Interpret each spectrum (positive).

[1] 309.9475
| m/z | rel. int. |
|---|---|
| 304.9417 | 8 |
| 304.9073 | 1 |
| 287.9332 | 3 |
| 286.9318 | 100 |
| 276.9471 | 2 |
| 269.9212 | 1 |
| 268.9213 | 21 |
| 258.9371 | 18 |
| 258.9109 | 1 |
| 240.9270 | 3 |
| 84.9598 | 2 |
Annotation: Reads as inorganic or metal-containing ion. RT = 108 s

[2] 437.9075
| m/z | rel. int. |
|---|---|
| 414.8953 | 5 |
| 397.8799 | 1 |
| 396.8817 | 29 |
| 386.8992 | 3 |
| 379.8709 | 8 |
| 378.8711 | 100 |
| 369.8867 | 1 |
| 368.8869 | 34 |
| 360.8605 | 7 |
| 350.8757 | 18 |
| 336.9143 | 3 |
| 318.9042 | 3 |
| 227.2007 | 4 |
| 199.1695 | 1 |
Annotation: Reads as inorganic or metal-containing ion. RT = 108 s

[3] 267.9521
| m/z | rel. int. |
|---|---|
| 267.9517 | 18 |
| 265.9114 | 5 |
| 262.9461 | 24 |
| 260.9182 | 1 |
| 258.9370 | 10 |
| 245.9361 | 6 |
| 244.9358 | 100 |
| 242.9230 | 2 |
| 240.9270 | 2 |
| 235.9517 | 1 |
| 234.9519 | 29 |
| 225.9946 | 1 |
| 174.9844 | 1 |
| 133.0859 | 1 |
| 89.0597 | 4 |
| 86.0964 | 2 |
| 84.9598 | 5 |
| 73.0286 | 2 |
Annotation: Reads as inorganic or metal-containing ion. RT = 109 s

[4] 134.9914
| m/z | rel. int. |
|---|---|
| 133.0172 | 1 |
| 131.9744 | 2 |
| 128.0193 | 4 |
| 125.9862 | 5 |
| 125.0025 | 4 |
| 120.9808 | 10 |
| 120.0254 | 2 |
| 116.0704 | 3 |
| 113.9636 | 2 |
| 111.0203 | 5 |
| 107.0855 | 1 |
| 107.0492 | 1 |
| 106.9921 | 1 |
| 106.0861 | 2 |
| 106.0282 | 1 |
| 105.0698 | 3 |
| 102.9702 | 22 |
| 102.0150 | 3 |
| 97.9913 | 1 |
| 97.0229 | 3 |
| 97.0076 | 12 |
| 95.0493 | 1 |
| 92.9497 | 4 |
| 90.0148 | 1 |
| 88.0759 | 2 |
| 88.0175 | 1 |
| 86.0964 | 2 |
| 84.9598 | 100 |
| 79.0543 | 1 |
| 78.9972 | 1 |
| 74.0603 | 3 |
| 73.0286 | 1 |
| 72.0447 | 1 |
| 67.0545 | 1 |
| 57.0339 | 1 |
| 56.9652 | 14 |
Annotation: Reads as inorganic or metal-containing ion. A better scan would help confirm this. RT = 94 s

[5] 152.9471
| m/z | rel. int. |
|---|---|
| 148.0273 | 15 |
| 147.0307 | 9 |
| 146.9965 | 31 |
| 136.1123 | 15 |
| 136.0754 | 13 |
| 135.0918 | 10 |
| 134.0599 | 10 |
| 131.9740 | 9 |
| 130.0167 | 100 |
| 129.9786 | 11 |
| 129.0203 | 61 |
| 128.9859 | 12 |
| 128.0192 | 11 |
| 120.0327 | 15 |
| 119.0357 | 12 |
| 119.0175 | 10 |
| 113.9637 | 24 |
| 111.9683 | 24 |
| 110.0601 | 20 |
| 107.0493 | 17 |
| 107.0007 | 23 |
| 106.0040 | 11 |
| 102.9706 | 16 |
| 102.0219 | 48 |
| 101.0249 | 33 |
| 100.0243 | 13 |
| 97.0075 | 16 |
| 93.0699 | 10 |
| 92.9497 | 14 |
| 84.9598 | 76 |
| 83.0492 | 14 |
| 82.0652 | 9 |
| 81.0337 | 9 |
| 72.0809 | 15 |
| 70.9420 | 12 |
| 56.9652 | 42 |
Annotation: No formula scored well. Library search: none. RT = 98 s

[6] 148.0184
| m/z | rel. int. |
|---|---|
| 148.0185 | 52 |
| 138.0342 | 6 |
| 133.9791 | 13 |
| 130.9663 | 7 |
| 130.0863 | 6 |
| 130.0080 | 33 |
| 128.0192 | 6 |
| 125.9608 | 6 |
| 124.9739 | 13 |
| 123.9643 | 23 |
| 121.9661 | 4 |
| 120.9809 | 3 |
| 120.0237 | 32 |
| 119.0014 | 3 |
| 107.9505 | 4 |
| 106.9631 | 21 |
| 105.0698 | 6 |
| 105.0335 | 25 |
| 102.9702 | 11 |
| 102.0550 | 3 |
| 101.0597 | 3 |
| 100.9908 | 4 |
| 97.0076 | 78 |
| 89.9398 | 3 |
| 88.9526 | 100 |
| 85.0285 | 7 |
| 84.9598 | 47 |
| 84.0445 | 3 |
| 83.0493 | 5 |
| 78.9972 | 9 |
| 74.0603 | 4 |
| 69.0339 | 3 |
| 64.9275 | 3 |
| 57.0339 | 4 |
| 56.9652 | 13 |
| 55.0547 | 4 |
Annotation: Losses from the precursor: H2O to 130.0080, CO to 120.0237. By mass alone: 85.0285 C4H5O2+, 83.0493 C5H7O+. No formula scored well. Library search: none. RT = 93 s

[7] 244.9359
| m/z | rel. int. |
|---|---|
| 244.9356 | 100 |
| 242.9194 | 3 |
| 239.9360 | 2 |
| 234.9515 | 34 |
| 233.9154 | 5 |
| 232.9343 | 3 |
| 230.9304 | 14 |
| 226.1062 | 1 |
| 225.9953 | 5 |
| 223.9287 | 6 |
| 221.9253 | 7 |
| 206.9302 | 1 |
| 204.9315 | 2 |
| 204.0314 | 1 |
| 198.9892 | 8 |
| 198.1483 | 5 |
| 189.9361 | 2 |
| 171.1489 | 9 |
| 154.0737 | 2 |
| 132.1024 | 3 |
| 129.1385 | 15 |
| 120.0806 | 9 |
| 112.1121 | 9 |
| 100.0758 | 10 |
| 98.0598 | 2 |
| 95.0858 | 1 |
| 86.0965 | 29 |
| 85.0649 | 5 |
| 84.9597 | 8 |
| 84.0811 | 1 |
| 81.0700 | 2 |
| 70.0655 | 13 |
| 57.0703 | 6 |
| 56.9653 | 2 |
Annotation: Reads as inorganic or metal-containing ion. A better scan would help confirm this. RT = 102 s

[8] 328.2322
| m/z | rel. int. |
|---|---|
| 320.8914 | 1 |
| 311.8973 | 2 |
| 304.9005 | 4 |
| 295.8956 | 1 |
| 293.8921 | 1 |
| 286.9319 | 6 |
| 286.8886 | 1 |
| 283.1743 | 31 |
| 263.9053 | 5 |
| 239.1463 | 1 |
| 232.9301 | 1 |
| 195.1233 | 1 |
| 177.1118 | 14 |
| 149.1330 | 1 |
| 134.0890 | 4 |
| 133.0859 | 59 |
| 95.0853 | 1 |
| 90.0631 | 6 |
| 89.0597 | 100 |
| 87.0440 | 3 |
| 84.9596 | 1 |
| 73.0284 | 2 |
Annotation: Likely formula C14H30O7 ([M+NH4]+, ion C14H34NO7+). Class: Organooxygen compounds. RT = 92 s.
Ranked candidates for C14H30O7 [M+NH4]+: CCOCCOCCOCCOCCOCCOCCO 0.55; other 0.45
Assigned peaks: 89.0597 C4H9O2+; 133.0859 C6H13O3+; 177.1118 C8H17O4+; 283.1743 C12H27O7+ (loss of C2H7N)

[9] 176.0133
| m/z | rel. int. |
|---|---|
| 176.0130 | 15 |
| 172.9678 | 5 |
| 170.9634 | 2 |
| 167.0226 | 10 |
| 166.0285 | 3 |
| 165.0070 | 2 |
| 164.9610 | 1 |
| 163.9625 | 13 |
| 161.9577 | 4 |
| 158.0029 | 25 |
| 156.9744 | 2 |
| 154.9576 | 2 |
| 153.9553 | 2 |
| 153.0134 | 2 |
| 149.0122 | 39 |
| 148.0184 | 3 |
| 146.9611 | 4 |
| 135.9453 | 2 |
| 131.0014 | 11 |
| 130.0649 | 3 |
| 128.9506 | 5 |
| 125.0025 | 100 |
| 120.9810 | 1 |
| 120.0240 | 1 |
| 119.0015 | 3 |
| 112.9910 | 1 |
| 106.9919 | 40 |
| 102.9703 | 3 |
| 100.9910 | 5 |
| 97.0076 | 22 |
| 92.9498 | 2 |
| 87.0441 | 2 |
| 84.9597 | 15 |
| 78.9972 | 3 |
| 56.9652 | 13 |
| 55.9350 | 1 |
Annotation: Likely calcium adduct ion: CaC6H6N3O+. RT = 95 s

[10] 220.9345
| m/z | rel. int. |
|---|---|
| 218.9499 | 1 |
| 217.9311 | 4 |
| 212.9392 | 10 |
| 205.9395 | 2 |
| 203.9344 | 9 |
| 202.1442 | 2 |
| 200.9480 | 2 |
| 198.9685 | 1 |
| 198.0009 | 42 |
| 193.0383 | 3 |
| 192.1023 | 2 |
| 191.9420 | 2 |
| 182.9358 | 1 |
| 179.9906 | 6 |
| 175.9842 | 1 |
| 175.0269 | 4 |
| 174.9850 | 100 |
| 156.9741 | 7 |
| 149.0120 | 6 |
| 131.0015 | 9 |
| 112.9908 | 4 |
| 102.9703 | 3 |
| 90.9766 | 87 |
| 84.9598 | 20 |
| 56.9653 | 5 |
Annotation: Reads as inorganic or metal-containing ion. RT = 102 s

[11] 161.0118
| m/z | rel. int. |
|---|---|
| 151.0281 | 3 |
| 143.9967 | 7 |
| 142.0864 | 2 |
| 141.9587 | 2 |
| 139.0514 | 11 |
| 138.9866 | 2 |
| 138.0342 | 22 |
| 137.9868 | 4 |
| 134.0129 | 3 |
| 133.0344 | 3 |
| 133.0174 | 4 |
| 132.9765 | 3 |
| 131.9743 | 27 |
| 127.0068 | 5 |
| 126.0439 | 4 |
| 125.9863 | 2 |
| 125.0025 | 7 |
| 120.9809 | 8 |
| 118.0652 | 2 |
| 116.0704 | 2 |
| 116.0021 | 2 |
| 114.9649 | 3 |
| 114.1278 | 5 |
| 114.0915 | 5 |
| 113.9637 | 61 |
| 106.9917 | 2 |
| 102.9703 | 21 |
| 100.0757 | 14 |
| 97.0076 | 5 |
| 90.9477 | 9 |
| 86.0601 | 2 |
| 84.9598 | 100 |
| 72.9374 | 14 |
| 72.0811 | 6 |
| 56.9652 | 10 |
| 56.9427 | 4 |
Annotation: No formula scored well. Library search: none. RT = 98 s

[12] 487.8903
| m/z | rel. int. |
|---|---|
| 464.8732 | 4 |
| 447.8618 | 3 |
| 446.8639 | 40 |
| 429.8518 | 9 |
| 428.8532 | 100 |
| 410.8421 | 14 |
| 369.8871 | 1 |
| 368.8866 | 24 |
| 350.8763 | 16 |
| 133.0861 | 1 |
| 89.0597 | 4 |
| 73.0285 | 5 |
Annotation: Reads as inorganic or metal-containing ion. RT = 108 s

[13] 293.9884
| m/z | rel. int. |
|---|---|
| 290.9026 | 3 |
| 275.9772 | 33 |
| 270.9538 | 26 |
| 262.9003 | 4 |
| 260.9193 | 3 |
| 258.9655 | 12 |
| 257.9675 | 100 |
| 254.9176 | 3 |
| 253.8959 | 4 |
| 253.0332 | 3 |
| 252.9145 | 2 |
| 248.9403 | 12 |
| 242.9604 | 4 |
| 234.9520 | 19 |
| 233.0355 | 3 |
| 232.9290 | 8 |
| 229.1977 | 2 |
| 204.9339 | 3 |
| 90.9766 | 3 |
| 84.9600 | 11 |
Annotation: Reads as inorganic or metal-containing ion. RT = 105 s

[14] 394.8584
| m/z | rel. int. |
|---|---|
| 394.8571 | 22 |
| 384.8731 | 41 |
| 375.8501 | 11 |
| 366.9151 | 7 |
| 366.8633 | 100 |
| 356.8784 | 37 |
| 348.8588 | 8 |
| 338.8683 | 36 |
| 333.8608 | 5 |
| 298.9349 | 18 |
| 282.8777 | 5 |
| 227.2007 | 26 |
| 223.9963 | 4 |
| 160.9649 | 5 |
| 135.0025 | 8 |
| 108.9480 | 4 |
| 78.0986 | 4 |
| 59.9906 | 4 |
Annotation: Reads as inorganic or metal-containing ion. RT = 92 s

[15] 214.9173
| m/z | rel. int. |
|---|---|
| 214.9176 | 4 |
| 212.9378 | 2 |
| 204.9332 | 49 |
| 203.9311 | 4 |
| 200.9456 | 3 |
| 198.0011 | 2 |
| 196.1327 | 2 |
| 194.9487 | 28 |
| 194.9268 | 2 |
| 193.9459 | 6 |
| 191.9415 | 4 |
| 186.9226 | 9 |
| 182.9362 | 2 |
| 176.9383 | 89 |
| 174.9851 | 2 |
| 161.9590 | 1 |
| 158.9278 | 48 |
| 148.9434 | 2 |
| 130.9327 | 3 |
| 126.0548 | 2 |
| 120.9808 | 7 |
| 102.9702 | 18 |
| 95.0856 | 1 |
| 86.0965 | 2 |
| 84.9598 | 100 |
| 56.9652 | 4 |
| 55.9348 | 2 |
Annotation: Reads as inorganic or metal-containing ion. RT = 93 s

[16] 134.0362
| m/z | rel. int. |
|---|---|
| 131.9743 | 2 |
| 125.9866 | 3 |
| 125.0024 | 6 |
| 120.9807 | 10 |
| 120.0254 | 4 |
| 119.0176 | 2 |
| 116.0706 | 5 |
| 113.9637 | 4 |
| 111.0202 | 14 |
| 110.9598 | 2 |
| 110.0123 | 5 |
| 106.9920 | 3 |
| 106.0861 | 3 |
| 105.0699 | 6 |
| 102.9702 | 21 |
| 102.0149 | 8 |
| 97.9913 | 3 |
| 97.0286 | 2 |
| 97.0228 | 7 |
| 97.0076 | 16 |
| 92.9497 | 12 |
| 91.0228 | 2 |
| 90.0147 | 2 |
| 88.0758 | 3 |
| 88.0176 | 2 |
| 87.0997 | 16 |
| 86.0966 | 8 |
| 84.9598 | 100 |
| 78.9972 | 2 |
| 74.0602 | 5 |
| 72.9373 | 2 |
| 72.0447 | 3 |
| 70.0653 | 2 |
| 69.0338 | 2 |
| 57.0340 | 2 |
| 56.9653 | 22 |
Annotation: Likely calcium adduct ion: CaC2H10N2O2+. RT = 108 s

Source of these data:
Acquired on: Q Exactive
Study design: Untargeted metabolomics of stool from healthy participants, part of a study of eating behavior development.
Run type: blank
Method: C18 RP-UHPLC, Q Exactive, positive mode
Dataset: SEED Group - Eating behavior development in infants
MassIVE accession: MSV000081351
